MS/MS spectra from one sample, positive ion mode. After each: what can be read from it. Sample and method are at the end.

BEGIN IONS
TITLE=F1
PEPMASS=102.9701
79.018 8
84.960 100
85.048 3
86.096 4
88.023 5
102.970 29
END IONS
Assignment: Losses from the precursor: H2O to 84.960. Retention time: 84 s.

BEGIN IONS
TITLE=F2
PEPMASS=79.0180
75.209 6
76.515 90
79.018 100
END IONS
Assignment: Ion formula probably C5H3O+. Possibly formed in the source. Retention time: 88 s.

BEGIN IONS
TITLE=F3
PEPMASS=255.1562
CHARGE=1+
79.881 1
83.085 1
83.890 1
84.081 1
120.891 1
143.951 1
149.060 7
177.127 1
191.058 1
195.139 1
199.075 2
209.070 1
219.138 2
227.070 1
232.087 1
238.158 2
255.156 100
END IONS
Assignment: By mass alone: 84.081 C5H10N+, 83.085 C6H11+. Often a marker: 84.081 (lysine or pipecolate immonium); isomers are possible. Retention time: 171 s.

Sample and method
Species: Homo sapiens
MS platform: Q Exactive
Study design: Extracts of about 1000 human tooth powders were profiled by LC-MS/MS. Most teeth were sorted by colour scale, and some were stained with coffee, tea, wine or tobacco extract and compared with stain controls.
This injection: material: tooth powder; clinical group: no disease reported; extract: methanol-water (1:1); method: C18 reverse phase, ESI positive, Q Exactive
Title: phase2 1000 teeth
Accession: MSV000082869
